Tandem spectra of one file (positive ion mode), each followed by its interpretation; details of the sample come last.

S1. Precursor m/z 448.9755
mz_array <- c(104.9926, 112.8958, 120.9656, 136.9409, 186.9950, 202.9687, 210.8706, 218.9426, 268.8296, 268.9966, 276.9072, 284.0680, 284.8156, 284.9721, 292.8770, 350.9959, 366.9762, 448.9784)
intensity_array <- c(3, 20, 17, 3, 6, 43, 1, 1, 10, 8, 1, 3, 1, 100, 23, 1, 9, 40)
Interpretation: Likely inorganic or metal-containing ion. Eluted at 24 s.

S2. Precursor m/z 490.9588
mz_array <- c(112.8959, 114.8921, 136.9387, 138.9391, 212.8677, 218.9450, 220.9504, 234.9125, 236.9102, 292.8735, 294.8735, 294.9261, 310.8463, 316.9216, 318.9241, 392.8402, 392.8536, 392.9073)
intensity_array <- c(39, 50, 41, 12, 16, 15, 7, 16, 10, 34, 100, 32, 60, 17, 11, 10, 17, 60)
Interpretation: Likely inorganic or metal-containing ion. Eluted at 24 s.

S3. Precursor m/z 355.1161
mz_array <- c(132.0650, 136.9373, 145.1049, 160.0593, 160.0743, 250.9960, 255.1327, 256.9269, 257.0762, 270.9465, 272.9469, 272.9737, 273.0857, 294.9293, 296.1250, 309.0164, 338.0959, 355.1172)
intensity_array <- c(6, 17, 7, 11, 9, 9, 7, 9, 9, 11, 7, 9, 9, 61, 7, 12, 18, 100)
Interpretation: By mass alone: 132.0650 C5H10NO3+. Eluted at 29 s.

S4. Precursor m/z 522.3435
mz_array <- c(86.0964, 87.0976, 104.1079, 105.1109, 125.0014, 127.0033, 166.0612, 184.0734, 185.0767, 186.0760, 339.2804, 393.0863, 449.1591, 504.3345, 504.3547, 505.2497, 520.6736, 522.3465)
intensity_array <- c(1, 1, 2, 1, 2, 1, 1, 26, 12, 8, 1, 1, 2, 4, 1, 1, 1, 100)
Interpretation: Precursor loses H2O to 504.3345. By mass alone: 104.1079 C5H14NO+. Eluted at 78 s.

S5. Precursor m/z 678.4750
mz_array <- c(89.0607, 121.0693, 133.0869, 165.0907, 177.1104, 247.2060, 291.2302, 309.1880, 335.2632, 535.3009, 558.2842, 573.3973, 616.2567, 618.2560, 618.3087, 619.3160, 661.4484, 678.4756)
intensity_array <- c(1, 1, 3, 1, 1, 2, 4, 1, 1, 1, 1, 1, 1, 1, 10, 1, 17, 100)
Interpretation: Tentative composition C35H68NO11+. This scan alone may not settle the call. Eluted at 81 s.

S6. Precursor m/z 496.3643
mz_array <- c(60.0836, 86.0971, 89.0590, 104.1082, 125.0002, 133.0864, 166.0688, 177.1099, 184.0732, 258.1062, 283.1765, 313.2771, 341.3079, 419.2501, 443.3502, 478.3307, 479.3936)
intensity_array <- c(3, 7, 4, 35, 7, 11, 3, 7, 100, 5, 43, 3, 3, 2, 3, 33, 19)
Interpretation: By mass alone: 104.1082 C5H14NO+, 86.0971 C5H12N+. Eluted at 149 s.

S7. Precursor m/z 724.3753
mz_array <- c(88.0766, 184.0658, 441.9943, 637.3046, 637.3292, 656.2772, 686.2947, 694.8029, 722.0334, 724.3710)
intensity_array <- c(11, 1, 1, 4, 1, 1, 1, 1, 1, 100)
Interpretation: Candidate ion formulas, none certain: C33H58NO16+ (54% of fragment height). By mass alone: 88.0766 C4H10NO+. Eluted at 165 s.

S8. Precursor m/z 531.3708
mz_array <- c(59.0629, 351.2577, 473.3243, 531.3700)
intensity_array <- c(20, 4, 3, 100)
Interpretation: Tentative composition C31H52N2O3P+. Another ion of the same compound would help confirm this. Eluted at 286 s.

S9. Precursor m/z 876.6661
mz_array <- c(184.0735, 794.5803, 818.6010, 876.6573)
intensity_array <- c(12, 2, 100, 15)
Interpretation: A weak lead: PS 42:0, C48H94NO10P, [M+H]+. Eluted at 404 s.
Fragment ions: 184.0735 = C5H15NO4P+

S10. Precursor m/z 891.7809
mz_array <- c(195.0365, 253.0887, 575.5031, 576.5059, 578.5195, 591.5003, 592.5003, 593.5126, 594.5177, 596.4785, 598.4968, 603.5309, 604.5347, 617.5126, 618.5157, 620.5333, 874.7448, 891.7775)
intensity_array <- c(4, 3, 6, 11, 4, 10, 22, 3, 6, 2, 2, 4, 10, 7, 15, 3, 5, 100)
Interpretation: Tentative composition C55H104NO7+. What was isolated is the M+1 isotope of that ion. Eluted at 571 s.

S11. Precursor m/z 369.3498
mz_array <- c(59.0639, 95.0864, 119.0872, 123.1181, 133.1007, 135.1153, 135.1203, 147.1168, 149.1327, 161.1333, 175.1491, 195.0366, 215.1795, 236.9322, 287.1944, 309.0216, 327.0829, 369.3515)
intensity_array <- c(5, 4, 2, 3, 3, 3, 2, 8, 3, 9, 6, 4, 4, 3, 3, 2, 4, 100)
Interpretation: Tentative composition C27H45+. Class: Steroids and steroid derivatives. Eluted at 718 s.
Fragment ions: 95.0864 = C7H11+; 123.1181 = C9H15+; 133.1007 = C10H13+; 147.1168 = C11H15+; 149.1327 = C11H17+; 161.1333 = C12H17+; 175.1491 = C13H19+ (loss of C14H26); 215.1795 = C16H23+ (loss of C11H22); 369.3515 = precursor

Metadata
Species: Homo sapiens
Study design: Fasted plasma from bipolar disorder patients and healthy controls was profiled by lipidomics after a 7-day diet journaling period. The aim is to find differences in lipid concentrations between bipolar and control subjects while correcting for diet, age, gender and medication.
Method: positive mode QTOF
Material: fasted plasma
Clinical group: healthy control
Title: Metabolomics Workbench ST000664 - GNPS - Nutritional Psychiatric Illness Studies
